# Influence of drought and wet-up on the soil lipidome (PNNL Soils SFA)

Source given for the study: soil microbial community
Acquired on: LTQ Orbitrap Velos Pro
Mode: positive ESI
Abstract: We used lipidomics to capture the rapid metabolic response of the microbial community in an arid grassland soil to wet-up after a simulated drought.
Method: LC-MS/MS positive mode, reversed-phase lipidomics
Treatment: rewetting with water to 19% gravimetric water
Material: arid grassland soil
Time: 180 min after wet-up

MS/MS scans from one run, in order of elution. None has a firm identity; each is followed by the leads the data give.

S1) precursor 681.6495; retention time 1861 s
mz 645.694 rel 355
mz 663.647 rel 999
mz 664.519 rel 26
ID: The ion is C42H85N2O4+. A better scan would help confirm this.

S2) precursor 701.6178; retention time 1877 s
mz 105.070 rel 40
mz 117.070 rel 27
mz 131.085 rel 49 annotation C10H11+
mz 355.299 rel 117 annotation C25H39O+
mz 367.299 rel 42 annotation C26H39O+
mz 384.326 rel 999 annotation C26H42NO+
mz 401.352 rel 233 annotation C26H45N2O+
ID: Tentatively CCCCCCC(O)CCCCCCCCCCC(=O)NCc1cccc(CNC(=O)CCCCCCCCCCC(O)CCCCCC)c1 or a related isomer (C44H80N2O4, [M+H]+). Confidence 0.54.
Chance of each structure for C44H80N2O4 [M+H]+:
54% CCCCCCC(O)CCCCCCCCCCC(=O)NCc1cccc(CNC(=O)CCCCCCCCCCC(O)CCCCCC)c1
46% none of these

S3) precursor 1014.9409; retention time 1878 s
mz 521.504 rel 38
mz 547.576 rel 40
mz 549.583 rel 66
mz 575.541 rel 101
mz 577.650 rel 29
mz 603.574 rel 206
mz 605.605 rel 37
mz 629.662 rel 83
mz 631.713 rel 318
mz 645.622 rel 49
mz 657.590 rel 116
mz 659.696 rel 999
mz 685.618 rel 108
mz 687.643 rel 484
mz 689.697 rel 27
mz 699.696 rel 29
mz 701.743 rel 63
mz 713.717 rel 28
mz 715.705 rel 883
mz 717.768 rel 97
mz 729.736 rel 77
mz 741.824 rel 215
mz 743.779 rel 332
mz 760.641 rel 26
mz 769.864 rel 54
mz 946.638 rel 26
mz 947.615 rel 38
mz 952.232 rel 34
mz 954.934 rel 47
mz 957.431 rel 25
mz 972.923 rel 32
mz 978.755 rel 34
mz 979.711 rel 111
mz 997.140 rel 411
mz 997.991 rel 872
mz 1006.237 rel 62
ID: Tentative composition C65H124NO6+.

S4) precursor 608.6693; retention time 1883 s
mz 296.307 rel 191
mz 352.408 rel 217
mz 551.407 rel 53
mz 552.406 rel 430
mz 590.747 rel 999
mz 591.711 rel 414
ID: Likely inorganic or metal-containing ion. Confidence 0.80.

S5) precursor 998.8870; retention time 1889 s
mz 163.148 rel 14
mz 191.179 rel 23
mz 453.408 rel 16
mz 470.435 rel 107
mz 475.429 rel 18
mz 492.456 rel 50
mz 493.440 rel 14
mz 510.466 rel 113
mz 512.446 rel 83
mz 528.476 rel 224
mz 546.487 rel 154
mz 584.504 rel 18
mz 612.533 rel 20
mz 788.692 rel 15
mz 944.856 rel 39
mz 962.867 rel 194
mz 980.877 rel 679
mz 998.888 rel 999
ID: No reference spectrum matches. No confident formula. Losses from the precursor: H2O to 980.877, 2 H2O to 962.867.

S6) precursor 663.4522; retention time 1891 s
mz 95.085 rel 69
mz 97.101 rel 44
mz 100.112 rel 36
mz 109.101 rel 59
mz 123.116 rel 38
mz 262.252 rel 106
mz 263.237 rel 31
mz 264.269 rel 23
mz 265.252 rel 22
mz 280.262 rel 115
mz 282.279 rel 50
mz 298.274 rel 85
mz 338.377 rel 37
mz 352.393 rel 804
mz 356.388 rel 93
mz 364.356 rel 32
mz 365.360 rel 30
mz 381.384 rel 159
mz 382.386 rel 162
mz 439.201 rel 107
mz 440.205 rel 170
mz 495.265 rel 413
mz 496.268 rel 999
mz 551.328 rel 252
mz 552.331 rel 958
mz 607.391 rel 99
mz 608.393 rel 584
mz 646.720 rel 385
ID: The ion is C42H64O4P+. Some main peaks are unassigned, so the spectrum may be mixed.

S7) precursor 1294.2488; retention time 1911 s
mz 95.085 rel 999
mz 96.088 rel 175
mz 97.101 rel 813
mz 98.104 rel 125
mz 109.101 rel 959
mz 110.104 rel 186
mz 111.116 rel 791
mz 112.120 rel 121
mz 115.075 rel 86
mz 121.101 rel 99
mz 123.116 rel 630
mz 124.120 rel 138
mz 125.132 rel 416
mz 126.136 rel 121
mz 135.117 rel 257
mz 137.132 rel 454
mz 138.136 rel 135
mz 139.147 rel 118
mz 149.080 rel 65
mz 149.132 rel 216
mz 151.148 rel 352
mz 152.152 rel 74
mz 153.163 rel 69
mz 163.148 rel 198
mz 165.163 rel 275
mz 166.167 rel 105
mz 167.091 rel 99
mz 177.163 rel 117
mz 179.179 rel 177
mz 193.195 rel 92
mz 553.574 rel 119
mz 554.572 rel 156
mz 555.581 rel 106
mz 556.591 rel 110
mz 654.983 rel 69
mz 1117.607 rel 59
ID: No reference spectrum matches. No confident formula. Small ions: 167.091 C6H15O5+, 165.163 C12H21+, 163.148 C12H19+, 153.163 C11H21+, 151.148 C11H19+, 149.132 C11H17+, 139.147 C10H19+, 137.132 C10H17+, 135.117 C10H15+, 125.132 C9H17+, 123.116 C9H15+, 121.101 C9H13+, 115.075 C6H11O2+, 111.116 C8H15+, 109.101 C8H13+, 97.101 C7H13+, 95.085 C7H11+.

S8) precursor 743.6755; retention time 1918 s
mz 667.660 rel 764
mz 668.452 rel 24
mz 674.333 rel 127
mz 675.407 rel 45
mz 685.623 rel 999 annotation C47H82NaO+ (C2H6N2 lost)
mz 686.471 rel 35
mz 724.883 rel 31
mz 725.661 rel 128
mz 726.501 rel 31
ID: Tentative composition C49H88N2NaO+. A better scan would help confirm this. Confidence 0.80.

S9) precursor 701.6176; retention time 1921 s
mz 105.069 rel 33
mz 117.070 rel 20
mz 131.085 rel 36
mz 355.299 rel 104 annotation C25H39O+
mz 367.299 rel 39
mz 384.325 rel 999 annotation C26H42NO+
mz 401.352 rel 302 annotation C26H45N2O+
mz 665.595 rel 28
ID: Tentatively CCCCCCC(O)CCCCCCCCCCC(=O)NCc1cccc(CNC(=O)CCCCCCCCCCC(O)CCCCCC)c1 or a related isomer (C44H80N2O4, [M+H]+). Confidence 0.53.
Chance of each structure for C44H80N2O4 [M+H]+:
53% CCCCCCC(O)CCCCCCCCCCC(=O)NCc1cccc(CNC(=O)CCCCCCCCCCC(O)CCCCCC)c1
47% none of these

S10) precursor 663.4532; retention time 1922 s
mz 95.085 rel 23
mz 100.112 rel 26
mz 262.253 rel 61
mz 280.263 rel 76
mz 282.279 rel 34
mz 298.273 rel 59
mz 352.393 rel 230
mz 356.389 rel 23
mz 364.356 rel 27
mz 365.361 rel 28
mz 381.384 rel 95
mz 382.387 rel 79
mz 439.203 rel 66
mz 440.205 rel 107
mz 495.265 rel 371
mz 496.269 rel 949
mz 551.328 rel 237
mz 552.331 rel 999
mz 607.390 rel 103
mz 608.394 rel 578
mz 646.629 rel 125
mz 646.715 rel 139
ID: The ion is C42H64O4P+.

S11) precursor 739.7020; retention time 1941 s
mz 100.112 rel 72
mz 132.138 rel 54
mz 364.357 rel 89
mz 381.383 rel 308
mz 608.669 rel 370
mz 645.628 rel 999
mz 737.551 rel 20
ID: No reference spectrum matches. No confident formula. Small ions: 132.138 C7H18NO+, 100.112 C6H14N+.

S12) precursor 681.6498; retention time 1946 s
mz 100.112 rel 150 annotation C6H14N+
mz 364.357 rel 245 annotation C24H46NO+
mz 381.383 rel 999 annotation C24H49N2O+
mz 645.628 rel 804 annotation C42H81N2O2+ (2 H2O lost)
ID: Tentatively CCCCCCC(O)CCCCCCCCCCC(=O)NCCCCCCNC(=O)CCCCCCCCCCC(O)CCCCCC or a related isomer (C42H84N2O4, [M+H]+). Confidence 0.59.
Chance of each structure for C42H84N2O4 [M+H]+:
59% CCCCCCC(O)CCCCCCCCCCC(=O)NCCCCCCNC(=O)CCCCCCCCCCC(O)CCCCCC
41% none of these

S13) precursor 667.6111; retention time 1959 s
mz 105.069 rel 261 annotation C8H9+
mz 117.070 rel 25
mz 122.096 rel 44 annotation C8H12N+
mz 131.085 rel 55 annotation C10H11+
mz 145.101 rel 29
mz 252.268 rel 25
mz 264.268 rel 83 annotation C18H34N+
mz 265.254 rel 45
mz 282.279 rel 134 annotation C18H36NO+
mz 283.282 rel 51
mz 300.289 rel 94 annotation C18H38NO2+
mz 301.293 rel 33
mz 355.299 rel 58 annotation C25H39O+
mz 367.299 rel 22
mz 384.326 rel 600 annotation C26H42NO+
mz 385.329 rel 142
mz 386.341 rel 999 annotation C26H44NO+
mz 401.352 rel 63 annotation C26H45N2O+
mz 403.367 rel 40 annotation C26H47N2O+
mz 648.626 rel 30
mz 649.636 rel 58
ID: C44H79N2O2+; most likely C44H78N2O2 as [M+H]+. No structure assigned. Confidence 0.73.
Chance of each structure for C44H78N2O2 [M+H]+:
11% CCCCCCCCC=CCCCCCCCC(=O)NCc1cccc(CNC(=O)CCCCCCCCCCCCCCCCC)c1 (in silico)
6% CCCCCCCCC=CCCCCCCCC(=O)NCc1ccc(CNC(=O)CCCCCCCCCCCCCCCCC)cc1 (in silico)
83% none of these

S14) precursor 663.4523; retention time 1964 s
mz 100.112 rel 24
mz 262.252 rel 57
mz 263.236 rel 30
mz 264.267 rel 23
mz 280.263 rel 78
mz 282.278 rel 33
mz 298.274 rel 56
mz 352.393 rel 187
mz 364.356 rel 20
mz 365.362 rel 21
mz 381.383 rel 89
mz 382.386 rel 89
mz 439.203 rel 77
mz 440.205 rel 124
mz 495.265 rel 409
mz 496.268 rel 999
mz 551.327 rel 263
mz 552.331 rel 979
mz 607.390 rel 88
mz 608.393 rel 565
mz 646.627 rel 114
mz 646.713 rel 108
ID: The ion is C42H64O4P+.

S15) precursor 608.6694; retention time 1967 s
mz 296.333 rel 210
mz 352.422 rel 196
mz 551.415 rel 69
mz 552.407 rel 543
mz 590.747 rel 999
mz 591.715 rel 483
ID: Likely inorganic or metal-containing ion. A better scan would help confirm this. Confidence 0.78.

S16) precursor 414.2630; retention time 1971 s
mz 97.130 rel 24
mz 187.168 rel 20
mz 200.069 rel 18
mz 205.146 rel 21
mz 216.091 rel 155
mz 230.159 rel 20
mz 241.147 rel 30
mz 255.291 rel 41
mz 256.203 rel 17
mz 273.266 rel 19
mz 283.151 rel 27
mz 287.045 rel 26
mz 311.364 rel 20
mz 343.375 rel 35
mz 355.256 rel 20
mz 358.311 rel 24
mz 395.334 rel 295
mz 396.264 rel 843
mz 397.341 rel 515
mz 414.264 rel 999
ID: The ion is C25H36NO4+. A better scan would help confirm this. Some main peaks are unassigned, so the spectrum may be mixed.
